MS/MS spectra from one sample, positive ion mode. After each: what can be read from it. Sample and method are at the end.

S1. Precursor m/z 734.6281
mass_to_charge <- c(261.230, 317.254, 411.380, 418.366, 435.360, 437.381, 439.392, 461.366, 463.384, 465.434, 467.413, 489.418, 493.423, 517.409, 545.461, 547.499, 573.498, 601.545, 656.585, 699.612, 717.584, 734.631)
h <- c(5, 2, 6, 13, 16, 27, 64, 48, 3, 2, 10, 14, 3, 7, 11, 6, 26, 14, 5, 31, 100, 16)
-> Ion formula C45H84NO6+; adduct and structure open. A better scan would help confirm this. Retention 1500 s.

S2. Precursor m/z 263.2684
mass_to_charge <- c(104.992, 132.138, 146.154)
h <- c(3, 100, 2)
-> Ion formula probably C14H35N2O2+. Retention 1502 s.
Annotated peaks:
132.138 C7H18NO+ loss of C7H17NO

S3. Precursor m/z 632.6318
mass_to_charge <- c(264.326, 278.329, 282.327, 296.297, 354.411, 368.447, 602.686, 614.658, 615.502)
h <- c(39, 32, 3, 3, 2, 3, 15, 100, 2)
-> Ion formula probably C42H82NO2+. A better scan would help confirm this. Some main peaks are unassigned, so the spectrum may be mixed. Retention 1512 s.

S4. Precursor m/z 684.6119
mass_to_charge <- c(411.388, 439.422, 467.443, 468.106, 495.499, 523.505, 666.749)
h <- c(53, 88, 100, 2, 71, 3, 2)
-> Ion formula C41H82NO6+; adduct and structure open. A better scan would help confirm this. Retention 1515 s.

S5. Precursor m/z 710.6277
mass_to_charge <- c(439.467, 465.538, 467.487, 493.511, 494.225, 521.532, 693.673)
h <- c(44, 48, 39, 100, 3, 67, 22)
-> Ion formula C43H84NO6+; adduct and structure open. A better scan would help confirm this. Retention 1516 s.

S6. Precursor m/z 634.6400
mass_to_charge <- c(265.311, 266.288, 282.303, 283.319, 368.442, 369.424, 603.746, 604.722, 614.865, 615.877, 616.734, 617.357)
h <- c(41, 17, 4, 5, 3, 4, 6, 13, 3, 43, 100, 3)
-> Reads as inorganic or metal-containing ion. Retention 1523 s.

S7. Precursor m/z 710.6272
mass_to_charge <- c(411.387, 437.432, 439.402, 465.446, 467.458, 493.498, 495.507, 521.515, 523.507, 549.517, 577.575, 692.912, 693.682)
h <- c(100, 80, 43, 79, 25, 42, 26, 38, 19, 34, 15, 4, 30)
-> Ion formula C43H84NO6+; adduct and structure open. A better scan would help confirm this. Retention 1525 s.

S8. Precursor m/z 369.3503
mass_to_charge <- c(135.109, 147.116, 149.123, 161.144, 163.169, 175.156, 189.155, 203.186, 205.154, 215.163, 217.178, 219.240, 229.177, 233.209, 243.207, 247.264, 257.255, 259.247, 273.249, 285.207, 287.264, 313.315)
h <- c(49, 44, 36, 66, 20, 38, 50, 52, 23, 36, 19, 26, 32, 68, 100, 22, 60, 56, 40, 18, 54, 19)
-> Ion formula probably C27H45+. A better scan would help confirm this. Some main peaks are unassigned, so the spectrum may be mixed. Retention 1526 s.

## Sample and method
Sample origin: Homo sapiens
Acquired on: LTQ Velos ETD
Material: blood plasma
Clinical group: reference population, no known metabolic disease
Method: LC-MS/MS lipidomics positive mode
Dataset: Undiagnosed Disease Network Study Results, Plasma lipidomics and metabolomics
